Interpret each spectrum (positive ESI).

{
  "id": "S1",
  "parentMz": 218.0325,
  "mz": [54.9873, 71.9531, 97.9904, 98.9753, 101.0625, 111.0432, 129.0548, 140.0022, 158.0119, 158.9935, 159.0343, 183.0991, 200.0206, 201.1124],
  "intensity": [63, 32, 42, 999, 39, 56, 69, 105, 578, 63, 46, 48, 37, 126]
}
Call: Reads as calcium adduct ion (CaC6H12NO5+). RT = 0.1 min

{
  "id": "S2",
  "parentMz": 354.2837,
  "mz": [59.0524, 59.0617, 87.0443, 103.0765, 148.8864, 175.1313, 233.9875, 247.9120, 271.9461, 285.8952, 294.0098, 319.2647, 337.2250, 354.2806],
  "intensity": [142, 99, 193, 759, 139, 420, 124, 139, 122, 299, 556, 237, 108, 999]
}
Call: Low-mass fragments fit 103.0765 C5H11O2+, 87.0443 C4H7O2+. No formula scored well. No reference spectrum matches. RT = 0.2 min

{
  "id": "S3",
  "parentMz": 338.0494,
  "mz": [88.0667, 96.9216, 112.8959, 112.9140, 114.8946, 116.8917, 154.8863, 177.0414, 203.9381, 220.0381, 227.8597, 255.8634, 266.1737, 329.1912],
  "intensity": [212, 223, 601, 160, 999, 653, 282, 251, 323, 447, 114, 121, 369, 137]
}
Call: Likely inorganic or metal-containing ion. RT = 0.4 min

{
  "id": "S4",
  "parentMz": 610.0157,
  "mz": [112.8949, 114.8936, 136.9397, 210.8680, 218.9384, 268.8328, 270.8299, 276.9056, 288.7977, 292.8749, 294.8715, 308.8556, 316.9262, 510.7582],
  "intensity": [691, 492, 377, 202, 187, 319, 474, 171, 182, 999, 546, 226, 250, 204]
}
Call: Likely inorganic or metal-containing ion. RT = 0.4 min

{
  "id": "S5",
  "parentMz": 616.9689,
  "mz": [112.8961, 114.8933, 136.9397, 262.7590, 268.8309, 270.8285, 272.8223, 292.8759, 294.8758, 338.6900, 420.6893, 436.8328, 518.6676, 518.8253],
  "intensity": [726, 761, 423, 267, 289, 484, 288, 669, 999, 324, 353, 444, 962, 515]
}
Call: Likely inorganic or metal-containing ion. RT = 0.4 min

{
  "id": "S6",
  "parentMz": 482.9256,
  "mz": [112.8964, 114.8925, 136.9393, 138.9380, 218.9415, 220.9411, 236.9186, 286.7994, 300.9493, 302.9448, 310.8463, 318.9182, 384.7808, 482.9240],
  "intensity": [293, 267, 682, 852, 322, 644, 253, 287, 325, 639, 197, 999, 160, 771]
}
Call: Likely inorganic or metal-containing ion. RT = 0.4 min

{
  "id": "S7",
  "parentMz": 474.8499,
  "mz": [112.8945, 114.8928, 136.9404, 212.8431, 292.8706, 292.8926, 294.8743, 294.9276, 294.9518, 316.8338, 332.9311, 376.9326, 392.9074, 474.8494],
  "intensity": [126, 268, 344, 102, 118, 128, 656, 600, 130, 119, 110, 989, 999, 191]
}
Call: Likely inorganic or metal-containing ion. RT = 0.5 min

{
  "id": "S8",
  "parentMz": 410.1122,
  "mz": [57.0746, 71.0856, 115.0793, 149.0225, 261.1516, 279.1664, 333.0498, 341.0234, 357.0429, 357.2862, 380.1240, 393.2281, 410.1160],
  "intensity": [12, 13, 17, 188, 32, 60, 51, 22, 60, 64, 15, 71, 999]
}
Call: Best ion formula, uncertain: C19H22ClKN5O+. This ion alone may not settle the call. RT = 0.6 min

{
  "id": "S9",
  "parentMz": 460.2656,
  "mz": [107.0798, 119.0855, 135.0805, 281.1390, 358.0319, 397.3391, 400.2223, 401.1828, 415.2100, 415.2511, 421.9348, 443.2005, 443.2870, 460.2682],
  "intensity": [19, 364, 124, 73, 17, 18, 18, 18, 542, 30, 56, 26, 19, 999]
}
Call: Best ion formula, uncertain: C26H38NO6+. RT = 0.7 min.
Annotated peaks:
  119.0855 C9H11+
  135.0805 C9H11O+
  281.1390 C15H21O5+
  415.2100 C24H31O6+
  415.2511 C25H35O5+
  460.2682 C26H38NO6+ (precursor)

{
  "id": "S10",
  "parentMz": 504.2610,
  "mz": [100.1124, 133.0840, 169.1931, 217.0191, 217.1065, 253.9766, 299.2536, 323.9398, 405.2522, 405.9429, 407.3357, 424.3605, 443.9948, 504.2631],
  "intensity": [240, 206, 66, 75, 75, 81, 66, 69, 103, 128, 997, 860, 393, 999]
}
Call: Low-mass fragments fit 100.1124 C6H14N+. No formula scored well. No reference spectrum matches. RT = 1.0 min

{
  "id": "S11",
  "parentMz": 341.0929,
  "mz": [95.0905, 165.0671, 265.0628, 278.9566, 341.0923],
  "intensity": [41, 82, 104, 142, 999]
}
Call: Best ion formula, uncertain: C19H18O4P+. RT = 1.0 min

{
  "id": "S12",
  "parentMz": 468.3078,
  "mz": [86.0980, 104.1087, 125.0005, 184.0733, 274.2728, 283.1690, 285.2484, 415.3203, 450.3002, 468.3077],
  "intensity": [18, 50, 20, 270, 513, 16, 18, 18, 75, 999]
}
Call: Ion formula C22H47NO7P+; adduct and structure open. This scan alone may not settle the call. RT = 1.1 min

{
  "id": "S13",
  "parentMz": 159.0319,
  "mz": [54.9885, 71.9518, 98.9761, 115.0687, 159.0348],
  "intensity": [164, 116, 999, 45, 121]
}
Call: Likely inorganic or metal-containing ion. RT = 1.2 min

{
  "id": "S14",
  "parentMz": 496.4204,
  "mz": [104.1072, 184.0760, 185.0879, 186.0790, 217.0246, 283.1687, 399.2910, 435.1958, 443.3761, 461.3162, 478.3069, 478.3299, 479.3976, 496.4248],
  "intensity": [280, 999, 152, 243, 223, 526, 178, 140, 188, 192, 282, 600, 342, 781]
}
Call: Neutral losses: NH3 to 479.3976. Low-mass fragments fit 104.1072 C5H14NO+. No formula scored well. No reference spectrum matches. RT = 1.2 min

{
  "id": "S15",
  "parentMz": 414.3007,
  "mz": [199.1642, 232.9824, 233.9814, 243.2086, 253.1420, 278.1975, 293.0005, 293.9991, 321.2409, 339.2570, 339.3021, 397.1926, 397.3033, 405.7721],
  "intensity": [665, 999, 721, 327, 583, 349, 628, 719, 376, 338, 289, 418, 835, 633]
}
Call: No formula scored well. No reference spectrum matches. RT = 1.3 min

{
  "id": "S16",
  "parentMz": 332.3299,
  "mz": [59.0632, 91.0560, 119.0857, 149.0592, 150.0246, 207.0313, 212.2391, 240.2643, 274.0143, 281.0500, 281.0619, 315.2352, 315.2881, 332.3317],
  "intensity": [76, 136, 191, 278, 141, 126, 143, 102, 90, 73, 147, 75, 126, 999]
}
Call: Ion formula C23H42N+; adduct and structure open. This scan alone may not settle the call. RT = 1.3 min

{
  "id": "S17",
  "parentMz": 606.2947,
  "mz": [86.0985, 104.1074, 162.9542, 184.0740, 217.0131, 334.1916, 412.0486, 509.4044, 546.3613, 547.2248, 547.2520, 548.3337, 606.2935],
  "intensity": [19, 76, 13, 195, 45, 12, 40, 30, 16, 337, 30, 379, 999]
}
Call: Best ion formula, uncertain: C30H50KNO7P+. This ion alone may not settle the call. RT = 1.3 min.
Annotated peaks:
  104.1074 C5H14NO+
  547.2248 C27H41KO7P+
  606.2935 C30H50KNO7P+ (precursor)

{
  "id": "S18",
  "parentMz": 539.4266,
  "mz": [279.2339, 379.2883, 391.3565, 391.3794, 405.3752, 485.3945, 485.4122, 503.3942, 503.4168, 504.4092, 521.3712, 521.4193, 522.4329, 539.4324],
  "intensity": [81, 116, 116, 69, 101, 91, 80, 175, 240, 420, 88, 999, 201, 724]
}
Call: Best ion formula, uncertain: C32H59O6+. This scan alone may not settle the call. RT = 1.6 min.
Annotated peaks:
  279.2339 C18H31O2+
  391.3565 C26H47O2+
  405.3752 C27H49O2+
  521.4193 C32H57O5+
  539.4324 C32H59O6+ (precursor)

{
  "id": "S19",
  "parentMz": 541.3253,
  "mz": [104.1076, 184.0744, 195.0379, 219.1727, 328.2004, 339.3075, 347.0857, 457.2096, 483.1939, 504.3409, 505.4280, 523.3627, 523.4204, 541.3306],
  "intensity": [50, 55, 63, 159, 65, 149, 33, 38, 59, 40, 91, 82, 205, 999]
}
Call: Low-mass fragments fit 104.1076 C5H14NO+. No formula scored well. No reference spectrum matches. RT = 1.9 min

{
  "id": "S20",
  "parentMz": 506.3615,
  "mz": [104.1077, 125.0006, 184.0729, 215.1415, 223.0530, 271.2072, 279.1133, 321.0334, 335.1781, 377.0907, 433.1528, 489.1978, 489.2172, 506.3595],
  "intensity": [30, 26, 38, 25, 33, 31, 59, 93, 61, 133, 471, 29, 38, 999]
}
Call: Best ion formula, uncertain: C26H53NO6P+. RT = 2.1 min

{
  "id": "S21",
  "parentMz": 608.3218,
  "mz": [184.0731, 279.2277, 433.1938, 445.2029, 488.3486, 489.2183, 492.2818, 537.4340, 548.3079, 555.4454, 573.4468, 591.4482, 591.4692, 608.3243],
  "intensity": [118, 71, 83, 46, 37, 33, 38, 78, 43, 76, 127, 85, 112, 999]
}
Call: No formula scored well. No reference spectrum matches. RT = 2.2 min

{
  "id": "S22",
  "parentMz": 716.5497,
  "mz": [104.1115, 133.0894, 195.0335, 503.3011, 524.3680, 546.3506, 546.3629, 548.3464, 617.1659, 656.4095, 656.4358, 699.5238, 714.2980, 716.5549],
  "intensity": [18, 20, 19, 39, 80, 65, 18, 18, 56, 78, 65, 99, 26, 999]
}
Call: Neutral losses: NH3 to 699.5238. No formula scored well. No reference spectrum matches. RT = 2.4 min

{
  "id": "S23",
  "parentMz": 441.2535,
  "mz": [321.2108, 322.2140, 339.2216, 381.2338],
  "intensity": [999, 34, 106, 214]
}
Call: Neutral losses: C2H4O2 to 381.2338. Candidate ion formulas, none certain: C20H43O6P2+ (score 0.10, explains 91%). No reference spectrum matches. RT = 2.6 min

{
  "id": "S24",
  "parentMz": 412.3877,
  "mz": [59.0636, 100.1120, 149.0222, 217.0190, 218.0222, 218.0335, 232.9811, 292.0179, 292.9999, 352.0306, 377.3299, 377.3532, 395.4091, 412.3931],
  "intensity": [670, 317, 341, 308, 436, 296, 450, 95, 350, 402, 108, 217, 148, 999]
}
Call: Neutral losses: H2O + NH3 to 377.3532. Low-mass fragments fit 100.1120 C6H14N+. No formula scored well. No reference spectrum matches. RT = 2.7 min

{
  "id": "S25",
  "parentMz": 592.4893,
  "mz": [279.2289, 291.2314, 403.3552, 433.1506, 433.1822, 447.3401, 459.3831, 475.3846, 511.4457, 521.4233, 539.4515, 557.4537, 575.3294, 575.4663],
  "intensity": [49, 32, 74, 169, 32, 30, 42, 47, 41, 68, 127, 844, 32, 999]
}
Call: Neutral losses: NH3 to 575.4663, H2O + NH3 to 557.4537. No formula scored well. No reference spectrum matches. RT = 3.1 min

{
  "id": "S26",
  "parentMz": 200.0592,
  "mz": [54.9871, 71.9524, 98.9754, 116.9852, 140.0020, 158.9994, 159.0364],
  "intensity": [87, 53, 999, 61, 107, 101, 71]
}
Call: Reads as calcium adduct ion (CaC7H14NO3+). RT = 3.1 min

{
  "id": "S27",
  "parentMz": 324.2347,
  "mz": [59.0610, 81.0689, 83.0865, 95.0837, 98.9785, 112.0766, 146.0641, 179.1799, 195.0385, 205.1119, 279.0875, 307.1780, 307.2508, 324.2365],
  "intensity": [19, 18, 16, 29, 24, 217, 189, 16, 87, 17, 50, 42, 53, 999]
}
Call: Low-mass fragments fit 112.0766 C6H10NO+, 83.0865 C6H11+, 59.0610 C2H7N2+. No formula scored well. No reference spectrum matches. RT = 3.6 min

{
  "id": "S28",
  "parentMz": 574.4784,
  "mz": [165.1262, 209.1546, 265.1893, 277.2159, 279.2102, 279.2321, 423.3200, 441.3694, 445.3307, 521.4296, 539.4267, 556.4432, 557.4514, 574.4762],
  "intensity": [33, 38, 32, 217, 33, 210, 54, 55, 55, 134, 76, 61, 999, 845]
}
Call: Candidate ion formulas, none certain: C31H64N3O6+ (score 0.27, explains 87%). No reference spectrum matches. RT = 3.9 min

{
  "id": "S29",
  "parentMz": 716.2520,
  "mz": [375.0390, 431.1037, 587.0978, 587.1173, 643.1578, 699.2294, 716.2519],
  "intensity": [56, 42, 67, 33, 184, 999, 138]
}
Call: Neutral losses: NH3 to 699.2294. No formula scored well. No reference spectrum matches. RT = 3.9 min

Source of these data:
Sample origin: Homo sapiens
Study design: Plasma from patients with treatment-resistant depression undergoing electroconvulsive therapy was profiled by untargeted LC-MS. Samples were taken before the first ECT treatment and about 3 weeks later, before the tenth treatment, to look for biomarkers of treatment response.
Method: QTOF positive mode
Time: baseline before first ECT
Treatment: electroconvulsive therapy
Clinical group: treatment-resistant depression
Material: blood plasma
Data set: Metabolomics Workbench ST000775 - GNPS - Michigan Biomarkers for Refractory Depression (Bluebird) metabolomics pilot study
